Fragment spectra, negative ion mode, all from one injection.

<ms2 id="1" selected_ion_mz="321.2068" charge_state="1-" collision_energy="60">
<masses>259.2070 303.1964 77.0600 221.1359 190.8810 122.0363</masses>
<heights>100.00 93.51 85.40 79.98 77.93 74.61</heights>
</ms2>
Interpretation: Best ion formula, uncertain: C19H29O4-. RT = 365 s

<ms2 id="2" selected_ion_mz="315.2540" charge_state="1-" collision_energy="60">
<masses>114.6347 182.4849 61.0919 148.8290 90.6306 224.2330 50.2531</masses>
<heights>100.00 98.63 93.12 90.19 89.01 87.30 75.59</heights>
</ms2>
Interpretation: Best ion formula, uncertain: C18H35O4-. Much of the strong signal is not assigned to this ion. RT = 357 s

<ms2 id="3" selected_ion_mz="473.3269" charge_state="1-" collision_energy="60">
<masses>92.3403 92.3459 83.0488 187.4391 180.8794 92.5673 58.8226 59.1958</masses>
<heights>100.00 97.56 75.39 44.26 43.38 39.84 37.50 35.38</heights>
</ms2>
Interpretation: Best ion formula, uncertain: C29H45O5-. A better scan would help confirm this. Much of the strong signal is not assigned to this ion. RT = 359 s

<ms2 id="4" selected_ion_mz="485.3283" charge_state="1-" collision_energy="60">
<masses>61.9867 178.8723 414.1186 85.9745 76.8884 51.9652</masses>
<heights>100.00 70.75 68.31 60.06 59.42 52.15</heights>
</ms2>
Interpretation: Best ion formula, uncertain: C30H45O5-. A better scan would help confirm this. Much of the strong signal is not assigned to this ion. RT = 372 s

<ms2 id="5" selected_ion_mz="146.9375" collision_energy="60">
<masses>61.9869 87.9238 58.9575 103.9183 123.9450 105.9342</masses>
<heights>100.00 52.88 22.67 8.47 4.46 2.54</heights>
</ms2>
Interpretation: Likely inorganic or metal-containing ion. (p = 0.80). RT = 378 s

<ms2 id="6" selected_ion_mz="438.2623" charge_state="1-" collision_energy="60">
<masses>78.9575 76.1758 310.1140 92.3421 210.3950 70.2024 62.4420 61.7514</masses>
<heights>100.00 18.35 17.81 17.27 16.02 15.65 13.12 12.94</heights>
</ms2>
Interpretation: Best ion formula, uncertain: C20H41NO7P-. A better scan would help confirm this. Much of the strong signal is not assigned to this ion. RT = 363 s

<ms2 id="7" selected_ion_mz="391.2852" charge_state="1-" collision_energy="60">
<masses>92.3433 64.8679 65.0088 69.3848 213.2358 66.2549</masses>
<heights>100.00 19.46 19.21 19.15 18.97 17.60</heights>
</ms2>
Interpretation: Best ion formula, uncertain: C24H39O4-. A better scan would help confirm this. Much of the strong signal is not assigned to this ion. RT = 359 s

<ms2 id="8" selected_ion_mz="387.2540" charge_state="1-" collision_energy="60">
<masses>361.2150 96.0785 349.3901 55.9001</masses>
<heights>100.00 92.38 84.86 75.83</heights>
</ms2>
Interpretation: Best ion formula, uncertain: C24H35O4-. Much of the strong signal is not assigned to this ion. RT = 370 s

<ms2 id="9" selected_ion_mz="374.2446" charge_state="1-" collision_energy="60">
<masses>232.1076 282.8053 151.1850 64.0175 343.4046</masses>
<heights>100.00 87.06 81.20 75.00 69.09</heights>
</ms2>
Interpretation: Best ion formula, uncertain: C21H32N3O3-. This ion alone may not settle the call. RT = 359 s

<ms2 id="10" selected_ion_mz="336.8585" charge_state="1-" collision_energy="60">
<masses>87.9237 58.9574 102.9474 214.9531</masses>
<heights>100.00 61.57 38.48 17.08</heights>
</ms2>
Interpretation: Likely inorganic or metal-containing ion. A better scan would help confirm this. (p = 0.78). RT = 363 s

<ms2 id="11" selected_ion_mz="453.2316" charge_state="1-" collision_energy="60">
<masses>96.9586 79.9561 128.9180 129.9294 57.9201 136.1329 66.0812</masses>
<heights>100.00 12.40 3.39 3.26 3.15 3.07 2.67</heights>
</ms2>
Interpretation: Best ion formula, uncertain: C24H37O6S-. A better scan would help confirm this. RT = 361 s

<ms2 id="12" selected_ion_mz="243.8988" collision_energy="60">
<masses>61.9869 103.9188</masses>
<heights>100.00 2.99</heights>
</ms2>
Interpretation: Likely inorganic or metal-containing ion. (p = 0.80). RT = 376 s

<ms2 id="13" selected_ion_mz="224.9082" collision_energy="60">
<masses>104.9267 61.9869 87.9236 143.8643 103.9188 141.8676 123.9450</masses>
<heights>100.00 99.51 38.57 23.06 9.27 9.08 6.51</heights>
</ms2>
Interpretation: Likely inorganic or metal-containing ion. A better scan would help confirm this. (p = 0.78). RT = 378 s

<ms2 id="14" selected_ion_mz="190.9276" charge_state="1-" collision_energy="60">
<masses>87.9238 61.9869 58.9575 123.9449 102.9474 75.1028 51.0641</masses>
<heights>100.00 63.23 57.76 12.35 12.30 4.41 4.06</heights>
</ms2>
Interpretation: Likely inorganic or metal-containing ion. (p = 0.80). RT = 374 s

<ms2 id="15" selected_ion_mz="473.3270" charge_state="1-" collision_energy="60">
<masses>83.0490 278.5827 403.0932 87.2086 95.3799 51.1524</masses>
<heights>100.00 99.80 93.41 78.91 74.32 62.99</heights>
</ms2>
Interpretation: Best ion formula, uncertain: C29H45O5-. A better scan would help confirm this. Much of the strong signal is not assigned to this ion. RT = 372 s

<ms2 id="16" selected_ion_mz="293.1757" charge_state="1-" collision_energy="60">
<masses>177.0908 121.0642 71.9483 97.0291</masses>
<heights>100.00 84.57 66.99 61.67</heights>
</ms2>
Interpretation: Best ion formula, uncertain: C17H25O4-. RT = 372 s

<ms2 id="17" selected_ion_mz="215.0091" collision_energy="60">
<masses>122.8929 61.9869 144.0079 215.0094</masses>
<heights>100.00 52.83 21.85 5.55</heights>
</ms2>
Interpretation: Likely inorganic or metal-containing ion. (p = 0.80) The spectrum may be mixed. RT = 357 s

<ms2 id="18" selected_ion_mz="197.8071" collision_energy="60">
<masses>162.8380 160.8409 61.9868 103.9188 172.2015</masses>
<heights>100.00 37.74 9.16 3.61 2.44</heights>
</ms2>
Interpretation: Likely inorganic or metal-containing ion. A better scan would help confirm this. (p = 0.78). RT = 361 s

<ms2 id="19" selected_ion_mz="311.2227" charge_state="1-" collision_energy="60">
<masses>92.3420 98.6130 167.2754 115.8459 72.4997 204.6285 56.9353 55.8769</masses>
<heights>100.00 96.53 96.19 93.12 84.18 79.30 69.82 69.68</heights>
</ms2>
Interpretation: Best ion formula, uncertain: C18H31O4-. A better scan would help confirm this. Much of the strong signal is not assigned to this ion. RT = 357 s

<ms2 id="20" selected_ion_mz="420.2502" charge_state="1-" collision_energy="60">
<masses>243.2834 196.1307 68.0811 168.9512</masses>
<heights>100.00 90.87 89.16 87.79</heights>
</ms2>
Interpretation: Best ion formula, uncertain: C22H34N3O5-. A better scan would help confirm this. Much of the strong signal is not assigned to this ion. RT = 359 s

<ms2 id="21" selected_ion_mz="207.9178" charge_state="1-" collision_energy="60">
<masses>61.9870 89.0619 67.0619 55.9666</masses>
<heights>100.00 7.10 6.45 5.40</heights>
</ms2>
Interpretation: Likely inorganic or metal-containing ion. A better scan would help confirm this. (p = 0.78). RT = 376 s

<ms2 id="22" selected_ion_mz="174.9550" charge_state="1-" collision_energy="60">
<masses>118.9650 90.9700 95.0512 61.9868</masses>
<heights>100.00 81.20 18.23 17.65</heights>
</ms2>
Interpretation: Likely inorganic or metal-containing ion. (p = 0.80). RT = 353 s

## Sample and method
Acquired on: Thermo Q Exactive Orbitrap
Run type: pooled QC
Sample: duration: 2 weeks; material: Feces; chromatography: Reversed phase; ACQUITY UPLC HSS T3 (100 x 2.1mm, 1.8um)
Title: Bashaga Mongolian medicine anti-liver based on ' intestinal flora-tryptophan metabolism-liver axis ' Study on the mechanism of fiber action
